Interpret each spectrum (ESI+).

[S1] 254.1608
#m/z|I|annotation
70.0657|2|
98.0603|9|C5H8NO+ loss of C6H12N4O
122.0943|2|
125.0706|17|C6H9N2O+ loss of C5H11N3O
126.0724|1|
127.0866|2|
134.0597|2|
146.0609|1|
152.1070|3|
154.0786|3|
167.1185|22|
169.1338|5|C9H17N2O+ loss of C2H3N3O
193.0949|2|
194.1297|4|
195.1124|100|C10H15N2O2+ loss of CH5N3
196.1158|10|
197.1275|11|C10H17N2O2+ loss of CH3N3
254.1617|8|C11H20N5O2+ (precursor)
Interpretation: Tentatively Verpacamide A, NC(N)=NCCCC1NC(=O)C2CCCN2C1=O or a related isomer (C11H19N5O2, [M+H]+). Elutes at 0.4 min.
Structure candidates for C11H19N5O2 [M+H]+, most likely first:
- Verpacamide A, NC(N)=NCCCC1NC(=O)C2CCCN2C1=O 0.57
- other 0.43

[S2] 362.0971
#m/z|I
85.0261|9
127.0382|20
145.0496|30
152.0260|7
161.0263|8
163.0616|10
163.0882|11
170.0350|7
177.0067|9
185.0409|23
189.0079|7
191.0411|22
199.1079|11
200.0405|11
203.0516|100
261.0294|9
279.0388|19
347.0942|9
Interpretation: No confident match or formula. Elutes at 0.5 min.

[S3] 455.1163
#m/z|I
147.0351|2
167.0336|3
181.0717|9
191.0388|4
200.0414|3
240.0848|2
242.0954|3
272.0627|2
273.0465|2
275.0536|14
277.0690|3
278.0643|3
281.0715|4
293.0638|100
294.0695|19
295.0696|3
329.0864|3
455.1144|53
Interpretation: Ion C18H24NaO12+, likely [M+Na]+ of C18H24O12; structure open. A better scan would help confirm this. Elutes at 0.7 min.
Structure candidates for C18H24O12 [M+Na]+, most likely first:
- Griselinoside, COC(=O)C1=COC(OC2OC(CO)C(O)C(O)C2O)C2C(C(=O)OC)CC(=O)C12 0.23
- Asperulosidic acid, CC(=O)OCC1=CC(O)C2C(C(=O)O)=COC(OC3OC(CO)C(O)C(O)C3O)C12 0.08
- other 0.69

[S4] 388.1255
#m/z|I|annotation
106.0278|27|C6H4NO+
113.0246|6|
124.0393|100|C6H6NO2+
125.0423|5|
138.0656|5|
180.0693|25|
181.0714|34|
198.0754|82|C9H12NO4+ loss of C7H10O6
199.0802|9|
206.0426|5|
208.0609|7|C10H10NO4+ loss of C6H12O6
Interpretation: Best ion formula, uncertain: C16H22NO10+. Elutes at 0.7 min.

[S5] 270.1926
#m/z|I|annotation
98.0419|4|
98.0596|18|C5H8NO+ loss of C7H16N4O
107.0462|3|
124.0390|6|C6H6NO2+ loss of C6H18N4
127.0390|3|
138.1257|10|
141.0687|4|
141.1038|5|
151.0383|3|
166.1207|12|C8H14N4+•
183.1493|45|C10H19N2O+ loss of C2H5N3O
184.1468|6|
211.1443|100|C11H19N2O2+ loss of CH5N3
212.1464|11|
270.1942|16|C12H24N5O2+ (precursor)
Interpretation: Tentatively cyclo(L-Leu-Arg), CC(C)CC1NC(=O)C(CCCNC(=N)N)NC1=O or a related isomer (C12H23N5O2, [M+H]+). Class: Carboxylic acids and derivatives. Elutes at 0.8 min.
Structure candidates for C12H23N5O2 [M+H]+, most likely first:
- cyclo(L-Leu-Arg), CC(C)CC1NC(=O)C(CCCNC(=N)N)NC1=O 0.62
- CCC(C)C1NC(=O)C(CCCNC(=N)N)NC1=O (in silico) 0.05
- other 0.33

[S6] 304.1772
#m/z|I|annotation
91.0528|6|C7H7+
98.0602|18|C5H8NO+
120.0812|23|C8H10N+ loss of C7H12N4O2
127.0392|4|
147.0922|4|
172.1128|15|
175.0844|9|
199.1272|4|
200.1066|27|C13H14NO+ loss of C2H8N4O
217.1330|53|C13H17N2O+ loss of C2H5N3O
218.1381|10|
245.1286|100|C14H17N2O2+ loss of CH5N3
246.1323|17|
287.1504|8|C15H19N4O2+ loss of NH3
304.1770|27|C15H22N5O2+ (precursor)
Interpretation: Likely N=C(N)NCCCC1NC(=O)C(Cc2ccccc2)NC1=O or a close isomer (C15H21N5O2, [M+H]+). Class: Carboxylic acids and derivatives. Elutes at 0.9 min.
Structure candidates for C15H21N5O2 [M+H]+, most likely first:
- N=C(N)NCCCC1NC(=O)C(Cc2ccccc2)NC1=O 0.79
- other 0.21

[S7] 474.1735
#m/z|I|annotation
132.0442|7|C8H6NO+
259.1163|6|
284.1147|20|
302.1246|14|C14H16N5O3+ loss of C6H8N2O4
327.1204|38|
328.1246|11|
345.1305|100|C15H17N6O4+ loss of C5H7NO3
346.1331|27|
Interpretation: [M+H]+ of C20H23N7O7, probably Folinic acid, Nc1nc(=O)c2c([nH]1)NCC(CNc1ccc(C(=O)NC(CCC(=O)O)C(=O)O)cc1)N2C=O. Elutes at 1.0 min.
Structure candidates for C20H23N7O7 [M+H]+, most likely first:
- Folinic acid, Nc1nc(=O)c2c([nH]1)NCC(CNc1ccc(C(=O)NC(CCC(=O)O)C(=O)O)cc1)N2C=O 0.75
- CN1C(=O)c2nc(N)nc(=O)n2CC1CNc1ccc(C(=O)NC(CCC(=O)O)C(=O)O)cc1 0.05
- 10-Formyltetrahydrofolate, Nc1nc2c(c(=O)[nH]1)NC(CN(C=O)c1ccc(C(=O)NC(CCC(=O)O)C(=O)O)cc1)CN2 0.03
- other 0.17

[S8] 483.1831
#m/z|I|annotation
136.0604|7|
188.0679|7|
198.0773|4|
216.0854|12|C9H14NO5+
218.1030|100|C10H12N5O+
219.1058|7|
236.1143|14|C10H14N5O2+
269.1229|5|
351.1412|93|C14H19N6O5+ loss of C5H8O4
352.1405|8|C18H18N5O3+ loss of CH9NO6
Interpretation: Ion C19H27N6O9+, likely [M+H]+ of C19H26N6O9; structure open. Elutes at 1.5 min.
Structure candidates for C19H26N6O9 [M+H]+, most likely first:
- O=C(O)CC(NC(=O)CCCCNc1ncnc2c1ncn2C1OC(CO)C(O)C1O)C(=O)O (in silico) 0.13
- other 0.87

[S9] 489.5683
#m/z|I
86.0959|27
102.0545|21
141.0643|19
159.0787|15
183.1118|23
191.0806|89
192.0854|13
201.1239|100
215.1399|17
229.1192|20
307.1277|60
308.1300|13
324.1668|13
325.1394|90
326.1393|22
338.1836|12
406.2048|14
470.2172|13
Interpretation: Low-mass fragments fit 102.0545 C4H8NO2+, 86.0959 C5H12N+. Often a marker: 86.0959 (leucine or isoleucine immonium); isomers are possible. Elutes at 3.2 min.

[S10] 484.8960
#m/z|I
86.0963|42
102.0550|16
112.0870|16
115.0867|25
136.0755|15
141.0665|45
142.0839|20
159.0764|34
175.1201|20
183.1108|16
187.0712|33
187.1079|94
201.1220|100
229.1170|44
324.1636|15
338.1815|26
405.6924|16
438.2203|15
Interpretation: Low-mass fragments fit 136.0755 C8H10NO+, 115.0867 C5H11N2O+, 102.0550 C4H8NO2+, 86.0963 C5H12N+. Often a marker: 86.0963 (leucine or isoleucine immonium); isomers are possible. Elutes at 3.2 min.

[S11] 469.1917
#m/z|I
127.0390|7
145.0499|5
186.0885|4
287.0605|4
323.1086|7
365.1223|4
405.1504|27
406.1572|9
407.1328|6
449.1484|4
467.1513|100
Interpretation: Composition C19H33O13+; not identified further. A better scan would help confirm this. Much of the strong signal is not assigned to this ion. Elutes at 3.4 min.

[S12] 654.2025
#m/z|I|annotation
97.0280|65|C5H5O2+
106.0290|6|C6H4NO+
124.0387|12|C6H6NO2+
127.0380|8|C6H7O3+
145.0478|9|
220.0607|100|C11H10NO4+
221.0622|12|
238.0697|45|C11H12NO5+
239.0740|8|
254.0676|9|
256.0797|6|C11H14NO6+
382.1138|13|C17H20NO9+
400.1233|26|C17H22NO10+
482.1654|9|C22H28NO11+ loss of C7H8O5
526.1544|7|C23H28NO13+ loss of C6H8O3
544.1677|77|C23H30NO14+ loss of C6H6O2
545.1708|23|
654.2053|6|C29H36NO16+ (precursor)
Interpretation: Best ion formula, uncertain: C29H36NO16+. Elutes at 3.5 min.

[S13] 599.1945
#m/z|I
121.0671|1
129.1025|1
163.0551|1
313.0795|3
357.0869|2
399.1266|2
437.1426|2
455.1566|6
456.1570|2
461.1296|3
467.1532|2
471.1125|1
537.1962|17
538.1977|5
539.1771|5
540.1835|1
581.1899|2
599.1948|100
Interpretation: Ion C25H36NaO15+, likely [M+Na]+ of C25H36O15; structure open. Elutes at 3.6 min.

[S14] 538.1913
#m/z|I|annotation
97.0280|100|C5H5O2+
98.0323|5|
106.0285|12|C6H4NO+
121.0636|4|C8H9O+
124.0397|13|C6H6NO2+
136.0735|2|
196.0612|5|
220.0602|60|C11H10NO4+
221.0619|6|
238.0711|11|C11H12NO5+
254.0652|16|C11H12NO6+
255.0711|2|
256.0804|3|
280.0857|2|
334.0923|2|
382.1144|1|
400.1233|17|C17H22NO10+ loss of C8H10O2
401.1284|4|
Interpretation: Tentatively O=C(OCC1(O)COC(OC2C(Oc3ccc(CCO)cc3)OC(CO)C(O)C2O)C1O)c1cccnc1 or a related isomer (C25H31NO12, [M+H]+). Elutes at 3.6 min.
Structure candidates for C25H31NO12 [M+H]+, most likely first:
- O=C(OCC1(O)COC(OC2C(Oc3ccc(CCO)cc3)OC(CO)C(O)C2O)C1O)c1cccnc1 0.56
- O=C(OCC1(O)COC(OC2C(Oc3ccc(CCO)cc3)OC(CO)C(O)C2O)C1O)c1ccccn1 0.08
- other 0.36

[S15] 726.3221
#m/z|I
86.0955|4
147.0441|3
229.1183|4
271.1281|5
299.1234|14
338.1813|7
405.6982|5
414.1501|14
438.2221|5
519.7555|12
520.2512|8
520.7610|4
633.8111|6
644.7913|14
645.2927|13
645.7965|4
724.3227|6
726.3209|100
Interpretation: Low-mass fragments fit 86.0955 C5H12N+. Often a marker: 86.0955 (leucine or isoleucine immonium); isomers are possible. Elutes at 3.7 min.

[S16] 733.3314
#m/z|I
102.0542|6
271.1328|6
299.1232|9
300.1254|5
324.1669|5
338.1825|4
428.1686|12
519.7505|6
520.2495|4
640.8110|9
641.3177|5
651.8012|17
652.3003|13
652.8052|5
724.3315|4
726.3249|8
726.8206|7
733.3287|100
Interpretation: Low-mass fragments fit 102.0542 C4H8NO2+. Elutes at 3.7 min.

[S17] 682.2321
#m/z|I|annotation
97.0277|34|C5H5O2+
106.0291|32|C6H4NO+
133.0495|11|C5H9O4+
190.0497|22|C10H8NO3+
220.0600|69|C11H10NO4+
221.0580|11|C15H9O2+
238.0703|72|C11H12NO5+
314.0804|14|C20H12NO3+
315.0834|12|C17H15O6+
317.0821|100|
318.0848|13|
349.2009|20|C20H29O5+
350.1277|17|C10H24NO12+
350.2086|11|C23H28NO2+
367.2108|10|C20H31O6+
389.1933|86|C22H29O6+
390.1984|16|
544.1716|14|
Interpretation: Best ion formula, uncertain: C31H40NO16+. Elutes at 3.9 min.

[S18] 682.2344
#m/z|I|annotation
97.0276|100|C5H5O2+
106.0258|9|
124.0366|12|
127.0372|10|
129.1015|5|
145.0494|8|C6H9O4+
196.0617|7|
220.0605|100|C11H10NO4+
221.0625|13|
238.0699|72|C11H12NO5+
256.0834|9|
257.0831|6|
376.1374|9|C19H22NO7+
382.1132|5|C17H20NO9+
400.1168|9|
544.1631|38|C23H30NO14+ loss of C8H10O2
545.1652|14|
622.0334|8|
Interpretation: Ion C31H40NO16+, likely [M+H]+ of C31H39NO16; structure open. Elutes at 3.9 min.

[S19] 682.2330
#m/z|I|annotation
97.0279|96|C5H5O2+
106.0279|9|C6H4NO+
124.0382|18|C6H6NO2+
127.0382|14|C6H7O3+
145.0490|6|C6H9O4+
220.0599|100|C11H10NO4+
221.0626|14|
238.0701|57|C11H12NO5+
239.0725|8|
254.0656|17|C11H12NO6+
256.0812|10|C11H14NO6+
382.1115|11|C17H20NO9+
400.1240|25|C17H22NO10+
401.1278|5|
482.1642|11|C22H28NO11+
526.1526|8|C23H28NO13+ loss of C8H12O3
544.1646|79|C23H30NO14+ loss of C8H10O2
545.1675|19|
Interpretation: Ion C31H40NO16+, likely [M+H]+ of C31H39NO16; structure open. Elutes at 4.0 min.

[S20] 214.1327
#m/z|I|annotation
91.0521|5|
143.0717|11|C10H9N+•
144.0771|7|
153.0693|8|C12H9+ loss of CH7N3
154.0701|5|
155.0769|11|
168.0782|5|
169.0848|6|
172.1108|9|C12H14N+ loss of CH2N2
180.0792|19|
182.0841|8|
197.1072|86|C13H13N2+ loss of NH3
214.1333|100|C13H16N3+ (precursor)
Interpretation: Ion C13H16N3+, likely [M+H]+ of C13H15N3; structure open. Elutes at 4.1 min.

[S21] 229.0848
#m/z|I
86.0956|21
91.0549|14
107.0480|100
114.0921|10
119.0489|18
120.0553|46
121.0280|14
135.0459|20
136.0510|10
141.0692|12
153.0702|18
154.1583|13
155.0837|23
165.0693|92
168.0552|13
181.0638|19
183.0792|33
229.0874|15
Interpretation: Mass differences fit CH2O2 to 183.0792, C2H2O3 to 155.0837. Low-mass fragments fit 141.0692 C11H9+, 91.0549 C7H7+, 86.0956 C5H12N+. Often a marker: 86.0956 (leucine or isoleucine immonium); isomers are possible. Elutes at 4.3 min.

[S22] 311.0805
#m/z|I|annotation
92.0480|8|
108.0436|41|C6H6NO+
127.0491|5|C5H7N2O2+ loss of C7H8N2O2S
141.0518|4|
145.0276|6|C9H5O2+ loss of C3H10N4O2S
154.0598|14|C6H8N3O2+ loss of C6H7NO2S
155.0681|8|
156.0107|39|C6H6NO2S+ loss of C6H9N3O2
156.0761|100|C6H10N3O2+ loss of C6H5NO2S
157.0125|3|
157.0485|3|
157.0766|6|
173.0577|9|
177.0543|3|
218.0213|9|C6H8N3O4S+ loss of C6H7N
230.0796|4|
245.1026|11|C12H13N4O2+ loss of H2O2S
311.0805|14|C12H15N4O4S+ (precursor)
Interpretation: [M+H]+ of C12H14N4O4S, probably Sulfadimethoxine, COc1cc(NS(=O)(=O)c2ccc(N)cc2)nc(OC)n1. Class: Benzene and substituted derivatives. Elutes at 4.4 min.
Structure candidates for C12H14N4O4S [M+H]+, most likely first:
- Sulfadimethoxine, COc1cc(NS(=O)(=O)c2ccc(N)cc2)nc(OC)n1 0.78
- sulphamoprine, COc1cc(OC)nc(NS(=O)(=O)c2ccc(N)cc2)n1 0.09
- Sulfadoxine, COc1ncnc(NS(=O)(=O)c2ccc(N)cc2)c1OC 0.05
- other 0.08

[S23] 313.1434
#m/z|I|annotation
123.0411|8|
145.0624|5|
147.0408|12|
165.0690|9|C13H9+ loss of C6H12O4
181.0636|9|C13H9O+ loss of C6H12O3
183.0805|11|C13H11O+ loss of C6H10O3
193.0639|6|C14H9O+ loss of C5H12O3
197.0570|5|
211.0772|13|
229.0853|7|C14H13O3+ loss of C5H8O
239.0699|12|C15H11O3+ loss of C4H10O
255.0730|5|
257.0797|100|C15H13O4+ loss of C4H8
258.0826|14|
Interpretation: Tentatively CC(C)=CCc1c(O)cc(C=Cc2ccc(O)c(O)c2)cc1O or a related isomer (C19H20O4, [M+H]+). Elutes at 4.6 min.
Structure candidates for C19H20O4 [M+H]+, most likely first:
- CC(C)=CCc1c(O)cc(C=Cc2ccc(O)c(O)c2)cc1O 0.24
- 4'-Prenyloxyresveratrol, CC(C)=CCc1c(O)cc(C=Cc2ccc(O)cc2O)cc1O 0.05
- CC(C)=CCc1c(O)cc(O)cc1C=Cc1ccc(O)c(O)c1 0.04
- other 0.67

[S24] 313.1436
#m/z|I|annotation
123.0444|10|C7H7O2+ loss of C12H14O2
135.0432|3|
147.0451|13|
153.0701|3|
155.0841|6|C12H11+ loss of C7H10O4
161.0600|6|C10H9O2+ loss of C9H12O2
165.0679|6|
169.0624|5|
183.0801|13|C13H11O+ loss of C6H10O3
187.0766|3|
197.0620|6|
201.0941|3|
211.0759|18|C14H11O2+ loss of C5H10O2
229.0850|9|C14H13O3+ loss of C5H8O
239.0688|5|C15H11O3+ loss of C4H10O
240.0694|3|
257.0800|100|C15H13O4+ loss of C4H8
258.0826|10|
Interpretation: Tentatively CC(C)=CCc1c(O)cc(C=Cc2ccc(O)c(O)c2)cc1O or a related isomer (C19H20O4, [M+H]+). Elutes at 5.7 min.
Structure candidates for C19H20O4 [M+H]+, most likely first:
- CC(C)=CCc1c(O)cc(C=Cc2ccc(O)c(O)c2)cc1O 0.35
- 4'-Prenyloxyresveratrol, CC(C)=CCc1c(O)cc(C=Cc2ccc(O)cc2O)cc1O 0.05
- CC(C)=CCc1c(O)cc(O)cc1C=Cc1ccc(O)c(O)c1 0.04
- other 0.56

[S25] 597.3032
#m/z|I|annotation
81.0707|3|
93.0719|3|
95.0860|7|C7H11+
98.9838|7|H4O4P+
107.0853|3|
121.1029|3|
123.1184|4|
137.1329|2|
155.0091|12|C3H8O5P+
173.0211|6|C3H10O6P+
261.0338|2|
263.2377|7|C18H31O+
317.0622|2|
335.0757|2|
337.2235|3|
337.2744|100|C21H37O3+
338.2780|24|
339.2851|3|
Interpretation: Tentatively the lipid LPI 18:2 (C27H49O12P, [M+H]+). Elutes at 6.6 min.

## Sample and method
Source given for the study: food metagenome
Mass spectrometer: maXis
Study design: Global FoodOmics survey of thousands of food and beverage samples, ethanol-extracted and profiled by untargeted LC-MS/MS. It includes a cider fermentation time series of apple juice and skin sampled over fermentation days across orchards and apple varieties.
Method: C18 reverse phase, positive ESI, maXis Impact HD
Material: food
Extract: ethanol-water
Study: GFOP - Food - Plate1-26;28
Accession: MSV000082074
